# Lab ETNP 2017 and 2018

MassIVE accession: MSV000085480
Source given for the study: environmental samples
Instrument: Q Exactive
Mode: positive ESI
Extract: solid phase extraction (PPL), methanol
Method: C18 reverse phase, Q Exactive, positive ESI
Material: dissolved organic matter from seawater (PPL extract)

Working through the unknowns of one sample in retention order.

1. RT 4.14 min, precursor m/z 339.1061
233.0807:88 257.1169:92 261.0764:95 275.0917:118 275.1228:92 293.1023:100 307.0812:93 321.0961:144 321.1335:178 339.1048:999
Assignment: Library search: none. No formula scored well. Mass differences fit H2O to 321.0961, CH4O to 307.0812.

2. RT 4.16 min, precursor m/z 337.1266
231.1017:61[C14H15O3+] 245.1170:61[C15H17O3+] 259.0946:62 273.1126:72[C16H17O4+] 277.1069:59[C15H17O5+] 291.1231:75[C16H19O5+] 295.1294:61 319.0815:79 319.1179:128[C17H19O6+] 337.1265:999[C17H21O7+ (precursor)]
Assignment: Tentative composition C17H21O7+. This ion alone may not settle the call. (p = 0.75)

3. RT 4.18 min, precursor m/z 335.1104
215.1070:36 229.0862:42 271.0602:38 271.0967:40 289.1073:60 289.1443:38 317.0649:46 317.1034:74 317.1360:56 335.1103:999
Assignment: Tentative composition C15H20NaO7+. This ion alone may not settle the call.

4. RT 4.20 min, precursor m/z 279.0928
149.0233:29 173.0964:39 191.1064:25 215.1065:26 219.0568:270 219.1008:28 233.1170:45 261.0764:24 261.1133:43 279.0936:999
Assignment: Tentative composition C18H16OP+. A better scan would help confirm this.

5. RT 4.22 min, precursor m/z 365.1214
241.0866:42[C15H13O3+] 259.0962:60[C15H15O4+] 287.0928:48 301.1071:61[C17H17O5+] 301.1439:47 319.1171:50[C17H19O6+] 329.1355:65 347.1127:108[C18H19O7+] 347.1502:50 365.1211:999[C18H21O8+ (precursor)]
Assignment: Tentative composition C18H21O8+. (p = 0.76)

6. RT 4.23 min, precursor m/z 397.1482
227.1066:181[C15H15O2+] 229.0862:131[C14H13O3+] 273.0764:176 305.1023:134[C16H17O6+] 319.0820:186[C16H15O7+] 333.1327:165[C18H21O6+] 347.0759:132 361.1281:222[C19H21O7+] 379.1398:142 397.1474:999[C19H25O9+ (precursor)]
Assignment: Ion C19H25O9+, likely [M+H]+ of C19H24O9; structure open. A better scan would help confirm this. (p = 0.75)

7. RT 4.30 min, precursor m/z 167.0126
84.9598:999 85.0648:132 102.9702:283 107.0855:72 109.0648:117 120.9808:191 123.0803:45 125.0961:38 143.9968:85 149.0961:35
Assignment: Reads as inorganic or metal-containing ion. (p = 0.80)

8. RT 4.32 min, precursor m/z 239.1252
119.0854:98[C9H11+] 123.0804:79[C8H11O+] 161.0964:89[C11H13O+] 165.0911:101[C10H13O2+] 175.1116:87 179.0702:127 193.0857:112 193.1223:84 221.1167:137 239.1255:999[C11H20NaO4+ (precursor)]
Assignment: Ion C11H20NaO4+, likely [M+Na]+ of C11H20O4; structure open. A better scan would help confirm this. (p = 0.88)

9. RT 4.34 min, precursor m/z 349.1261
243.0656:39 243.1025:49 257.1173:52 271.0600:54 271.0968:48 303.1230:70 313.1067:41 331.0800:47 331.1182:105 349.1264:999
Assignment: Tentative composition C16H22NaO7+. This ion alone may not settle the call.

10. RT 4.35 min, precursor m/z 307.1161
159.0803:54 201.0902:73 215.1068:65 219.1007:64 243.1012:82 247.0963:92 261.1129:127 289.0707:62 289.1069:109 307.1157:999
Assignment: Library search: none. No formula scored well. Mass differences fit H2O to 289.1069, C2H4O2 to 247.0963, CH2O2 + H2O to 243.1012.

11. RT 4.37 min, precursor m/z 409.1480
257.1170:75[C16H17O3+] 285.1121:106[C17H17O4+] 299.1286:75[C18H19O4+] 331.0800:77 331.1188:86 345.1337:92[C19H21O6+] 363.1067:80[C18H19O8+] 391.0994:114 391.1415:193 409.1486:999[C20H25O9+ (precursor)]
Assignment: Tentative composition C20H25O9+. A better scan would help confirm this. (p = 0.72)

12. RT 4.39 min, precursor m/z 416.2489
87.0441:30 89.0598:354[C4H9O2+] 117.0546:999[C5H9O3+] 133.0859:236[C6H13O3+] 161.0810:96[C7H13O4+] 177.1123:62[C8H17O4+] 335.1122:30 363.1049:35 381.1142:49 399.2209:74
Assignment: Tentatively COC(=O)COCCOCCOCCOCCOCCOCCOCCO or a related isomer (C17H34O10, [M+NH4]+). Class: Carboxylic acids and derivatives. (p = 0.52).
Structure candidates for C17H34O10 [M+NH4]+, most likely first: COC(=O)COCCOCCOCCOCCOCCOCCOCCO (38%) | other (62%)

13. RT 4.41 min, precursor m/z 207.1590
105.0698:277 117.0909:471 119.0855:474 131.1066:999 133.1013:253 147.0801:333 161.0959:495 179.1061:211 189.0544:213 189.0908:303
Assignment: Ion C10H23O4+, likely [M+H]+ of C10H22O4; structure open.

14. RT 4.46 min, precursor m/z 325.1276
173.0961:166[C12H13O+] 201.0907:189[C13H13O2+] 215.1065:158[C14H15O2+] 219.1012:260[C13H15O3+] 233.1171:166[C14H17O3+] 247.0956:263[C14H15O4+] 261.1122:295[C15H17O4+] 279.1235:232[C15H19O5+] 307.1184:336[C16H19O6+] 325.1267:999[C16H21O7+ (precursor)]
Assignment: Ion C16H21O7+, likely [M+H]+ of C16H20O7; structure open. (p = 0.86)

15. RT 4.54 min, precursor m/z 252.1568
99.0805:29 117.0910:252[C6H13O2+] 131.1066:999[C7H15O2+] 175.1329:46[C9H19O3+] 189.1484:81[C10H21O3+] 207.1591:861 252.1569:395[C12H23NNaO3+ (precursor)]
Assignment: Tentative composition C12H23NNaO3+. This ion alone may not settle the call. (p = 0.83)

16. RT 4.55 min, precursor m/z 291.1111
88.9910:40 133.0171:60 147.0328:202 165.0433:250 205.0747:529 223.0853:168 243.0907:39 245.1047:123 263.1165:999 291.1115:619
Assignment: Likely calcium adduct ion: CaC11H23O6+. (p = 0.83)

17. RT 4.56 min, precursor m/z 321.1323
187.1119:104[C13H15O+] 215.1069:116[C14H15O2+] 243.0649:112[C14H11O4+] 243.1016:116[C15H15O3+] 257.1177:167[C16H17O3+] 261.1129:114[C15H17O4+] 275.1276:185[C16H19O4+] 303.0868:167 303.1236:213[C17H19O5+] 321.1317:999[C17H21O6+ (precursor)]
Assignment: Ion C17H21O6+, likely [M+H]+ of C17H20O6; structure open. (p = 0.80)

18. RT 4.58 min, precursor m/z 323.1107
217.0863:182[C13H13O3+] 231.1019:145[C14H15O3+] 245.0804:137[C14H13O4+] 245.1175:138 259.0970:198 263.0915:143[C14H15O5+] 277.1069:180 305.1021:227 305.1384:241 323.1106:999[C14H20NaO7+ (precursor)]
Assignment: Tentative composition C14H20NaO7+. This ion alone may not settle the call. (p = 0.57)

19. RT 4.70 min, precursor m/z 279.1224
173.0959:181[C12H13O+] 187.1119:132[C13H15O+] 191.1062:131[C12H15O2+] 201.0905:125[C13H13O2+] 215.1067:152[C14H15O2+] 219.0567:999 219.1002:143 233.1171:302[C14H17O3+] 261.1128:205[C15H17O4+] 279.1225:583[C15H19O5+ (precursor)]
Assignment: The ion is C15H19O5+. (p = 1.00)

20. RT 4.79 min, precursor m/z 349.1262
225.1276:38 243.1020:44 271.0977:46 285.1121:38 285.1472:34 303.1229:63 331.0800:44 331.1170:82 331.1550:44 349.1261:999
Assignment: Tentative composition C16H22NaO7+. This ion alone may not settle the call.

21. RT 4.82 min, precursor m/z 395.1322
229.0865:68[C14H13O3+] 271.0963:78[C16H15O4+] 299.0919:69[C17H15O5+] 317.1024:86[C17H17O6+] 331.1541:72 359.1493:62 363.1064:94[C18H19O8+] 377.1204:151 377.1604:90 395.1313:999[C19H23O9+ (precursor)]
Assignment: Ion C19H23O9+, likely [M+H]+ of C19H22O9; structure open. A better scan would help confirm this. (p = 0.83)

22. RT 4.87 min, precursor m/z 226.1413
84.9598:117 102.9702:34 109.1009:48[C8H13+] 119.0857:27 138.1278:25 143.9968:48 162.0076:151 180.0180:28 185.1148:761[C8H18NaO3+] 226.1417:999[C10H21NNaO3+ (precursor)]
Assignment: Tentative composition C10H21NNaO3+. This ion alone may not settle the call. (p = 0.51)

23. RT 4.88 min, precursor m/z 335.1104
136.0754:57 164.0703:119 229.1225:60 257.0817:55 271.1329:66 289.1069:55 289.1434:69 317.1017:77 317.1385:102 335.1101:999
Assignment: Likely calcium adduct ion: CaC15H23N2O2S+. (p = 0.60)

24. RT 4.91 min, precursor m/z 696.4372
87.0442:178[C4H7O2+] 89.0598:999[C4H9O2+ (*CCOCCO)] 107.0704:35 131.0701:29 133.0859:626[C6H13O3+ (*CCOCCOCCO)] 175.0976:23 177.1124:158[C8H17O4+ (*CCOCCOCCOCCO)] 221.1386:26 679.4090:23
Assignment: [M+NH4]+ of C30H62O16, probably HO-PEG15-OH, OCCOCCOCCOCCOCCOCCOCCOCCOCCOCCOCCOCCOCCOCCOCCO. Class: Organooxygen compounds. (p = 0.89).
Structure candidates for C30H62O16 [M+NH4]+, most likely first: HO-PEG15-OH, OCCOCCOCCOCCOCCOCCOCCOCCOCCOCCOCCOCCOCCOCCOCCO (89%) | other (11%)

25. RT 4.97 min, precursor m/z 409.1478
201.0912:80[C13H13O2+] 285.1125:77[C17H17O4+] 299.1291:65 303.0858:67[C16H15O6+] 331.1185:80[C18H19O6+] 345.1331:82[C19H21O6+] 349.0887:65 377.1225:68[C19H21O8+] 391.1377:166[C20H23O8+] 409.1475:999[C20H25O9+ (precursor)]
Assignment: Ion C20H25O9+, likely [M+H]+ of C20H24O9; structure open. A better scan would help confirm this. (p = 0.79)

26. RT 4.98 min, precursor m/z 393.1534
149.0235:68[C8H5O3+] 287.1271:88[C17H19O4+] 315.0863:64[C17H15O6+] 329.1400:104 347.1492:96[C19H23O6+] 357.1328:94[C20H21O6+] 361.0910:77 375.1039:149 375.1458:149 393.1531:999[C20H25O8+ (precursor)]
Assignment: Ion C20H25O8+, likely [M+H]+ of C20H24O8; structure open. A better scan would help confirm this. (p = 0.76).
Structure candidates for C20H24O8 [M+H]+, most likely first: CC1C(=O)OC2CC34C5CC(C(C)(C)C)C36CC(=O)OC6OC4(C(=O)O5)C21O (7%) | CC1C(C)C23C(OC(=O)C2O)OC24C(=O)OC1C32C(C)C1OC(=O)C(C)C14C (4%) | CC1C(=O)OC2CC34C5CC(C(C)(C)C)C36C(OC(=O)C6O)OC4(C(=O)O5)C21 (3%) | other (86%)

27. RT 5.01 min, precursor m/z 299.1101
83.0492:112[C5H7O+] 107.0855:189[C8H11+] 111.0442:83[C6H7O2+] 129.0546:110[C6H9O3+] 135.0804:279[C9H11O+] 195.0630:238[C8H12NaO4+] 213.0733:354[C8H14NaO5+] 221.0808:77[C12H13O4+] 235.1324:74 299.1105:999[C12H20NaO7+ (precursor)]
Assignment: Ion C12H20NaO7+, likely [M+Na]+ of C12H20O7; structure open. A better scan would help confirm this. (p = 0.93).
Structure candidates for C12H20O7 [M+Na]+, most likely first: 3R-[3R-(3R-Hydroxybutyryloxy)-butyryloxy)buteric acid, CC(O)CC(=O)OC(C)CC(=O)OC(C)CC(=O)O (44%) | other (56%)

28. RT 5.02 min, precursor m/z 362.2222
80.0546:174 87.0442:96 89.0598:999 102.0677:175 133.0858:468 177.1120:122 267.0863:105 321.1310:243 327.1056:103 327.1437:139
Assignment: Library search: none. No formula scored well. Fragments with one fitting formula: 133.0858 C6H13O3+, 89.0598 C4H9O2+, 87.0442 C4H7O2+. Commonly read as 133.0858 (polyethylene glycol unit), 89.0598 (polyethylene glycol unit), though other structures fit.

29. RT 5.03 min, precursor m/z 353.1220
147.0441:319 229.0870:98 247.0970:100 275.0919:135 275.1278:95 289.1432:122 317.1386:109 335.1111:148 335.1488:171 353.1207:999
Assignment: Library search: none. No formula scored well. Mass differences fit H2O to 335.1111.

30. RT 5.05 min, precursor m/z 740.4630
87.0442:178[C4H7O2+] 89.0598:999[C4H9O2+ (*CCOCCO)] 133.0858:590[C6H13O3+ (*CCOCCOCCO)] 165.0006:59 177.1122:200[C8H17O4+ (*CCOCCOCCOCCO)] 229.8004:74 259.8043:75
Assignment: [M+NH4]+ of C32H66O17, probably HO-PEG16-OH, OCCOCCOCCOCCOCCOCCOCCOCCOCCOCCOCCOCCOCCOCCOCCOCCO. Class: Organooxygen compounds. (p = 0.83).
Structure candidates for C32H66O17 [M+NH4]+, most likely first: HO-PEG16-OH, OCCOCCOCCOCCOCCOCCOCCOCCOCCOCCOCCOCCOCCOCCOCCOCCO (83%) | other (17%)
